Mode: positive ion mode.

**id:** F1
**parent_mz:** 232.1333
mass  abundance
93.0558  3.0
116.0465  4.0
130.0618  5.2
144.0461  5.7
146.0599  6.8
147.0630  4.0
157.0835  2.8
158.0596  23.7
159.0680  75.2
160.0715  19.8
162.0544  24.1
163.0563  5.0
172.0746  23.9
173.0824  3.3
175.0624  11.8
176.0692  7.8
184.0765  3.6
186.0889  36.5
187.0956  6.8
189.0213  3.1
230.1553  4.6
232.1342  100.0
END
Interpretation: [M+H]+ of C14H17NO2; best candidate, uncertain: 1-hydroxy-2-pentylquinolin-4-one, CCCCCc1cc(=O)c2ccccc2n1O. Likely class: Quinolines and derivatives. Retention 201 s.
Assigned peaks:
  232.1342: precursor
  184.0765: C12H10NO+ (C2H8O lost)
  176.0692: C10H10NO2+ (C4H8 lost)
  172.0746: C11H10NO+ (C3H8O lost)
  162.0544: C9H8NO2+ (C5H10 lost)
  158.0596: C10H8NO+ (C4H10O lost)
  146.0599: C9H8NO+ (C5H10O lost)
  144.0461: C9H6NO+ (C5H12O lost)
Ranked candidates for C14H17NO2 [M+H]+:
  1-hydroxy-2-pentylquinolin-4-one, CCCCCc1cc(=O)c2ccccc2n1O: 58%
  none of these: 42%

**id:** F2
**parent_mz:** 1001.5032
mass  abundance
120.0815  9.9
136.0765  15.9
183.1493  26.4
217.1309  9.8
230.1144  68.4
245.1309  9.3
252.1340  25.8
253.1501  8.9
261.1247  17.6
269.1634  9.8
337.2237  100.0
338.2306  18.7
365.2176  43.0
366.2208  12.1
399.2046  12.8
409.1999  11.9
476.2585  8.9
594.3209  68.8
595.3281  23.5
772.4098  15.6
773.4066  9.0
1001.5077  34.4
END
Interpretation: Likely formula C50H68N10O12 ([M+H]+, ion C50H69N10O12+). Likely class: Carboxylic acids and derivatives. A better scan would help confirm this. Retention 168 s.
Assigned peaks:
  1001.5077: precursor
  183.1493: C10H19N2O+
  136.0765: C8H10NO+
  120.0815: C8H10N+

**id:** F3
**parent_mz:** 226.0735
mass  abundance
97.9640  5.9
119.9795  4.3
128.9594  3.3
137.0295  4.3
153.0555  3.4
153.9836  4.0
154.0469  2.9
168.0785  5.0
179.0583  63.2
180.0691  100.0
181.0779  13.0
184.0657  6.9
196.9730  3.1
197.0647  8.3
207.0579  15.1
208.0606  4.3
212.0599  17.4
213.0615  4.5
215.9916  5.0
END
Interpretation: Reads as calcium adduct ion (CaC6H18O6+). A better scan would help confirm this. Retention 224 s.

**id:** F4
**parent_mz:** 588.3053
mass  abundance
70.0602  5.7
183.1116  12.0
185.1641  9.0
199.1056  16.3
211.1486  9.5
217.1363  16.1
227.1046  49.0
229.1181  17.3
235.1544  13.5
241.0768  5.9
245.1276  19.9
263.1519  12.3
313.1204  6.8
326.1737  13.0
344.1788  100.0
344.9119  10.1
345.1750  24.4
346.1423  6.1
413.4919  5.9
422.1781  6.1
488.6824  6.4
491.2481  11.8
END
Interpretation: Likely formula C29H41N5O8 ([M+H]+, ion C29H42N5O8+). A better scan would help confirm this. Retention 157 s.
Assigned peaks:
  491.2481: C24H35N4O7+ (C5H7NO lost)
  422.1781: C21H28NO8+ (C8H14N4 lost)
  346.1423: C17H20N3O5+
  345.1750: C14H25N4O6+
  245.1276: C14H17N2O2+
  229.1181: C10H17N2O4+
  211.1486: C16H19+
  185.1641: C10H21N2O+
  183.1116: C9H15N2O2+

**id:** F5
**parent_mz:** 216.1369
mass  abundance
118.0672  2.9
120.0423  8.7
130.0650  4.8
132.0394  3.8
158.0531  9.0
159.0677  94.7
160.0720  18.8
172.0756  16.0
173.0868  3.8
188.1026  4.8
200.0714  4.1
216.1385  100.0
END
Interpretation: [M+H]+ of C14H17NO; best candidate, uncertain: Pseudane V, CCCCCc1cc(=O)c2ccccc2[nH]1. Likely class: Quinolines and derivatives. Retention 192 s.
Assigned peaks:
  216.1385: precursor
  172.0756: C11H10NO+ (C3H8 lost)
  130.0650: C9H8N+ (C5H10O lost)
Ranked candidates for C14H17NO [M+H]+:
  Pseudane V, CCCCCc1cc(=O)c2ccccc2[nH]1: 54%
  2-isopentylquinoline-4-one, CC(C)CCc1cc(=O)c2ccccc2[nH]1: 10%
  none of these: 36%

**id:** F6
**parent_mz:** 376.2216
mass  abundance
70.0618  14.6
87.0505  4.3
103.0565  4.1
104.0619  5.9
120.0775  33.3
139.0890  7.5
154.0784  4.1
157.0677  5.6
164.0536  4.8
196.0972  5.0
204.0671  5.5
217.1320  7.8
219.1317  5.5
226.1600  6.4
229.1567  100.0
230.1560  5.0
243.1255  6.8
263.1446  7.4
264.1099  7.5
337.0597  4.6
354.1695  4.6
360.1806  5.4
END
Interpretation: Tentative composition C20H30N3O4+. Retention 155 s.
Assigned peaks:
  263.1446: C19H19O+ (CH11N3O3 lost)
  230.1560: C15H20NO+ (C5H10N2O3 lost)
  226.1600: C16H20N+ (C4H10N2O4 lost)
  219.1317: C9H19N2O4+ (C11H11N lost)
  217.1320: C13H17N2O+ (C7H13NO3 lost)
  204.0671: C11H10NO3+ (C9H20N2O lost)
  196.0972: C10H14NO3+ (C10H16N2O lost)
  120.0775: C3H10N3O2+
Ranked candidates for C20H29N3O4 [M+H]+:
  Phe-Pro-Ile, CCC(C)C(NC(=O)C1CCCN1C(=O)C(N)Cc1ccccc1)C(=O)O: 38%
  none of these: 62%

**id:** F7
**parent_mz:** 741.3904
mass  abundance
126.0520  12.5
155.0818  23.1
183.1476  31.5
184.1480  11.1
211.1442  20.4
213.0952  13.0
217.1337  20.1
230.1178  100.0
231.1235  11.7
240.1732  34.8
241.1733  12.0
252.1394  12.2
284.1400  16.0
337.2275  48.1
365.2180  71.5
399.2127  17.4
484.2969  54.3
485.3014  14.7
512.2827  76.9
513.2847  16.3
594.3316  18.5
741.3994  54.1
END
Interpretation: Tentatively CCC(C)C(NC(=O)C1CCCN1C(=O)CNC(=O)C1CCCN1C(=O)C(N)Cc1ccccc1)C(=O)N1CCCC1C(=O)NC(CC(N)=O)C(=O)O or a related isomer (C36H52N8O9, [M+H]+). Likely class: Polypeptides. Retention 153 s.
Assigned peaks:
  741.3994: precursor
  230.1178: C14H16NO2+
  217.1337: C13H17N2O+
  211.1442: C11H19N2O2+
  155.0818: C7H11N2O2+
Ranked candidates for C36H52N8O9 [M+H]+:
  CCC(C)C(NC(=O)C1CCCN1C(=O)CNC(=O)C1CCCN1C(=O)C(N)Cc1ccccc1)C(=O)N1CCCC1C(=O)NC(CC(N)=O)C(=O)O: 65%
  none of these: 35%

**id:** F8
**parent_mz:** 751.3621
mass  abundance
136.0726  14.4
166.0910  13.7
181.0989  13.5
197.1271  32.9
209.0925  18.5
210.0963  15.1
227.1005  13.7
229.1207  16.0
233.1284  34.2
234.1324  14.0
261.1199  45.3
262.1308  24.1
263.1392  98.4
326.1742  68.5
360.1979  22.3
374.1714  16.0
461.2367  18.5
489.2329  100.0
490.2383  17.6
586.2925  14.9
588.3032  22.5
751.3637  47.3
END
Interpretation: [M+H]+ of C38H50N6O10; probably CC(C)C(NC(=O)C1CCCN1C(=O)C(N)Cc1ccc(O)cc1)C(=O)NC(CCC(=O)O)C(=O)N1CCCC1C(=O)NC(Cc1ccccc1)C(=O)O or a near isomer. Retention 164 s.
Assigned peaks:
  751.3637: precursor
  263.1392: C14H19N2O3+
  261.1199: C9H17N4O5+
  233.1284: C13H17N2O2+
  209.0925: C10H13N2O3+
  181.0989: C9H13N2O2+
  136.0726: C3H10N3O3+
Ranked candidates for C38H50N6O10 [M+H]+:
  CC(C)C(NC(=O)C1CCCN1C(=O)C(N)Cc1ccc(O)cc1)C(=O)NC(CCC(=O)O)C(=O)N1CCCC1C(=O)NC(Cc1ccccc1)C(=O)O: 75%
  none of these: 25%

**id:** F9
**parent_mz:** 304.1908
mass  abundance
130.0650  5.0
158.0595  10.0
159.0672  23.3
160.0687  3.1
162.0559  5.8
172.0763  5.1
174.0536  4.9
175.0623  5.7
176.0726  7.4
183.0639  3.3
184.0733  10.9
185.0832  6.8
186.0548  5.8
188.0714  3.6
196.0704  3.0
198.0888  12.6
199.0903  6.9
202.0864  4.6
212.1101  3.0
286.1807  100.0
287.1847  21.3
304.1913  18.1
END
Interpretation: Tentative composition C18H26NO3+. Retention 234 s.
Assigned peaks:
  304.1913: precursor
  286.1807: C18H24NO2+ (H2O lost)
  202.0864: C12H12NO2+ (C6H14O lost)
  176.0726: C10H10NO2+ (C8H16O lost)
  174.0536: C10H8NO2+ (C8H18O lost)
  172.0763: C11H10NO+ (C7H16O2 lost)
  162.0559: C9H8NO2+ (C9H18O lost)
  158.0595: C10H8NO+ (C8H18O2 lost)
  130.0650: C9H8N+ (C9H18O3 lost)

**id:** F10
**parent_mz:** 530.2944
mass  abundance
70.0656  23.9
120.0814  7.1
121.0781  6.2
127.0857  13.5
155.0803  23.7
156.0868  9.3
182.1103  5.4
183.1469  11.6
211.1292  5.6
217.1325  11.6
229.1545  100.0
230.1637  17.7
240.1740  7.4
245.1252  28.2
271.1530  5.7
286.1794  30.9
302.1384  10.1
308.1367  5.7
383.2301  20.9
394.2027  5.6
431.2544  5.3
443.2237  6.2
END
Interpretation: Tentative composition C27H40N5O6+. A better scan would help confirm this. Retention 155 s.
Assigned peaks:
  443.2237: C23H31N4O5+ (C4H9NO lost)
  431.2544: C24H35N2O5+ (C3H5N3O lost)
  394.2027: C24H28NO4+ (C3H12N4O2 lost)
  302.1384: C17H20NO4+
  245.1252: C9H17N4O4+
  240.1740: C17H22N+
  229.1545: C11H21N2O3+
  217.1325: C13H17N2O+
  211.1292: C7H19N2O5+
  156.0868: C5H10N5O+
  127.0857: C6H11N2O+
  120.0814: C8H10N+
  70.0656: C4H8N+
Ranked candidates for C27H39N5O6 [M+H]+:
  CCC(C)C(NC(=O)C1CCCN1C(=O)CNC(=O)C1CCCN1C(=O)C(N)Cc1ccccc1)C(=O)O: 20%
  CC(C)CC(NC(=O)C1CCCN1C(=O)CNC(=O)C1CCCN1C(=O)C(N)Cc1ccccc1)C(=O)O (in silico): 4%
  none of these: 76%

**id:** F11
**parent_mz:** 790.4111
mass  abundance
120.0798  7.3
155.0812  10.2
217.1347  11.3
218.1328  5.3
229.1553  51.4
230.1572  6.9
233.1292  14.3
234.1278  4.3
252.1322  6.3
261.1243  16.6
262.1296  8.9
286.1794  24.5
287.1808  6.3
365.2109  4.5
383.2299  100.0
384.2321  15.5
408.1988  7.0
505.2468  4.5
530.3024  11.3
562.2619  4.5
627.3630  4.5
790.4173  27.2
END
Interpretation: [M+H]+ of C41H55N7O9; probably CCC(C)C(NC(=O)C1CCCN1C(=O)CNC(=O)C1CCCN1C(=O)C(Cc1ccccc1)NC(=O)C1CCCN1C(=O)C(N)Cc1ccc(O)cc1)C(=O)O or a near isomer. Retention 178 s.
Assigned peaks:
  790.4173: precursor
  234.1278: C17H16N+
  233.1292: C13H17N2O2+
  229.1553: C11H21N2O3+
  217.1347: C13H17N2O+
  155.0812: C7H11N2O2+
  120.0798: C8H10N+
Ranked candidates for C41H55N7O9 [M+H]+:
  CCC(C)C(NC(=O)C1CCCN1C(=O)CNC(=O)C1CCCN1C(=O)C(Cc1ccccc1)NC(=O)C1CCCN1C(=O)C(N)Cc1ccc(O)cc1)C(=O)O: 70%
  none of these: 30%

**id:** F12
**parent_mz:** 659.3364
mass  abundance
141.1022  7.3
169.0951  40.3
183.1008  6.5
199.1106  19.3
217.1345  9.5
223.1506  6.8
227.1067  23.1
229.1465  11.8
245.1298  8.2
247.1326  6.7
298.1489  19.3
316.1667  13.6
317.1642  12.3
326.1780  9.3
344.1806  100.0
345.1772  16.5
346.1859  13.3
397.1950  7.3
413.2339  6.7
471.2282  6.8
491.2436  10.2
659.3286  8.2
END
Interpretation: Likely formula C32H46N6O9 ([M+H]+, ion C32H47N6O9+). Likely class: Carboxylic acids and derivatives. A better scan would help confirm this. Retention 155 s.
Assigned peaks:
  229.1465: C13H17N4+
  227.1067: C15H15O2+
  217.1345: C13H17N2O+
  199.1106: C14H15O+
  141.1022: C7H13N2O+
Ranked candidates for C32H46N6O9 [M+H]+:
  CC(N)C(=O)N1CCCC1C(=O)NC(Cc1ccccc1)C(=O)N1CCCC1C(=O)NC(CCC(=O)O)C(=O)NC(C(=O)O)C(C)C (in silico): 20%
  none of these: 80%

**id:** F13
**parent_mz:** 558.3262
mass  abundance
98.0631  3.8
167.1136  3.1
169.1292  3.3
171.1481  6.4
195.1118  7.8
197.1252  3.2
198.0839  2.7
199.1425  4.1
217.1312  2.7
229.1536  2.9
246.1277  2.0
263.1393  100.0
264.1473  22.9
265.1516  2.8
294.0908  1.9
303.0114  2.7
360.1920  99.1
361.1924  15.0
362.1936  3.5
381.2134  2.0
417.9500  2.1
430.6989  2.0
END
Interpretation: [M+H]+ of C29H43N5O6; probably CC(C)C(N)C(=O)NC(C(=O)N1CCCC1C(=O)N1CCCC1C(=O)NC(Cc1ccccc1)C(=O)O)C(C)C or a near isomer. Likely class: Polypeptides. Retention 163 s.
Assigned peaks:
  263.1393: C14H19N2O3+
  195.1118: C10H15N2O2+
  171.1481: C9H19N2O+
Ranked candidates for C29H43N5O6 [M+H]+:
  CC(C)C(N)C(=O)NC(C(=O)N1CCCC1C(=O)N1CCCC1C(=O)NC(Cc1ccccc1)C(=O)O)C(C)C: 77%
  none of these: 23%

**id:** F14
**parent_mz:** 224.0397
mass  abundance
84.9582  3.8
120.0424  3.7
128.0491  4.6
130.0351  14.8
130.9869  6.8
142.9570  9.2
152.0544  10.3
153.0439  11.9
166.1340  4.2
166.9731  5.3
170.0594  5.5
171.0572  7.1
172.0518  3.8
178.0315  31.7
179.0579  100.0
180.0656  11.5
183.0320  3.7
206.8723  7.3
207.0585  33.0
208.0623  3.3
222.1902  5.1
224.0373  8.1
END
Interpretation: Likely Dihydroaeruginoic acid, O=C(O)C1CSC(c2ccccc2O)=N1 (C10H9NO3S, [M+H]+). Retention 190 s.
Assigned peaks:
  224.0373: precursor
  180.0656: C9H10NO3+ (CS lost)
  178.0315: C9H8NOS+ (CH2O2 lost)
  152.0544: C8H10NS+ (C2O3 lost)
  128.0491: C9H6N+ (CH4O3S lost)
Ranked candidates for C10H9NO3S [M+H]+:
  Dihydroaeruginoic acid, O=C(O)C1CSC(c2ccccc2O)=N1: 75%
  none of these: 25%

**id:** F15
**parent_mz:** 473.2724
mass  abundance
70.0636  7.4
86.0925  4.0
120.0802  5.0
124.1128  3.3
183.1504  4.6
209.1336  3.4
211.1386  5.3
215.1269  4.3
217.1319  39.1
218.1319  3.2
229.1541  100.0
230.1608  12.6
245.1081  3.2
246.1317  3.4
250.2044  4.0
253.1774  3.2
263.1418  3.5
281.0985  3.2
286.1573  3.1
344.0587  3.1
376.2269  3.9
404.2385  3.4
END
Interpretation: Likely formula C25H36N4O5 ([M+H]+, ion C25H37N4O5+). A better scan would help confirm this. Retention 163 s.
Assigned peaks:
  229.1541: C11H21N2O3+
  211.1386: C6H19N4O4+
  183.1504: C10H19N2O+
  120.0802: C8H10N+
  70.0636: C4H8N+
Ranked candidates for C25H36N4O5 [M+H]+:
  CCC(C)C(NC(=O)C1CCCN1C(=O)C(Cc1ccccc1)NC(=O)C1CCCN1)C(=O)O (in silico): 14%
  none of these: 86%

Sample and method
Organism or sample type: Pseudomonas aeruginosa
Mass spectrometer: microTOF LC
Sample: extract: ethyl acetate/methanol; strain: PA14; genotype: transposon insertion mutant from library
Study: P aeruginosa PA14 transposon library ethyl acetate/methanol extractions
